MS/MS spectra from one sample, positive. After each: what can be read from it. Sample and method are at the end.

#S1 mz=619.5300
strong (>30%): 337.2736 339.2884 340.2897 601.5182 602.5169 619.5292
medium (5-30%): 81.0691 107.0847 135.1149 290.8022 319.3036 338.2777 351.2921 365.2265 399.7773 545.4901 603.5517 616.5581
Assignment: C39H71O5+; most likely C39H70O5 as [M+H]+. No structure assigned. Estimated probability 0.98. RT = 763 s.
Annotated peaks: 81.0691: C6H9+ | 107.0847: C8H11+ | 135.1149: C10H15+ | 337.2736: C21H37O3+ | 339.2884: C21H39O3+ | 365.2265: C21H33O5+ | 545.4901: C36H65O3+ | 601.5182: C39H69O4+ | 619.5292: C39H71O5+ (precursor)

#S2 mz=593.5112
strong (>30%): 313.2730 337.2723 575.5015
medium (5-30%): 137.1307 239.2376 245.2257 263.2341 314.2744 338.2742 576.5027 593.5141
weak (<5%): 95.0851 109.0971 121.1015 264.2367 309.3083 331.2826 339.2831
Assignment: Best ion formula, uncertain: C37H69O5+. RT = 759 s.
Annotated peaks: 121.1015: C9H13+ | 137.1307: C10H17+ | 245.2257: C18H29+ | 263.2341: C18H31O+ | 313.2730: C19H37O3+ | 337.2723: C21H37O3+ | 575.5015: C37H67O4+ | 593.5141: C37H69O5+ (precursor)

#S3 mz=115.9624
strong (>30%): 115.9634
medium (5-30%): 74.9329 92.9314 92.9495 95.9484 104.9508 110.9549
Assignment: Reads as inorganic or metal-containing ion. A better scan would help confirm this. Estimated probability 0.78. RT = 756 s

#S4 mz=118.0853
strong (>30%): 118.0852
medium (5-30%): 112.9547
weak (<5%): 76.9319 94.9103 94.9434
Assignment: Best ion formula, uncertain: C5H12NO2+. A better scan would help confirm this. RT = 736 s

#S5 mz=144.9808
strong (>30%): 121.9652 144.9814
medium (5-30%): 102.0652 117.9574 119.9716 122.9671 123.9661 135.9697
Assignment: Best ion formula, uncertain: C2H7ClO3P+. A better scan would help confirm this. Much of the strong signal is not assigned to this ion. RT = 736 s

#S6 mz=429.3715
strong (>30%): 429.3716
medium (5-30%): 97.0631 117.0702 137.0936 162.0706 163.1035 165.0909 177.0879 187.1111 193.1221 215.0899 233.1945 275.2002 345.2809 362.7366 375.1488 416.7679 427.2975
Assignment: The ion is C29H49O2+. A better scan would help confirm this. RT = 766 s

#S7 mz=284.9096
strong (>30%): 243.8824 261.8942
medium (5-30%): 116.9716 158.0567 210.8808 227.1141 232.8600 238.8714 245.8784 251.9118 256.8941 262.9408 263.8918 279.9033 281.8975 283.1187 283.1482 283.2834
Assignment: Reads as inorganic or metal-containing ion. A better scan would help confirm this. Estimated probability 0.77. RT = 756 s

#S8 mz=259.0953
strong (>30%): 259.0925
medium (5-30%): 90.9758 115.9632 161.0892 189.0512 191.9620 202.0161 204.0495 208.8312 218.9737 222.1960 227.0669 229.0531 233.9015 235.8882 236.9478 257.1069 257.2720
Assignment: The ion is C15H15O4+. A better scan would help confirm this. RT = 751 s

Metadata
Source: Citrus sinensis
Acquired on: maXis 4G
Preparation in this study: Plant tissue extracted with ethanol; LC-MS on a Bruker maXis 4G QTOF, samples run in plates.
Genotype: rootstock: Sour Orange
Material: Roots
Strain: Parson Brown
Health: Unclassified
Hlb disease rating: 2
Title: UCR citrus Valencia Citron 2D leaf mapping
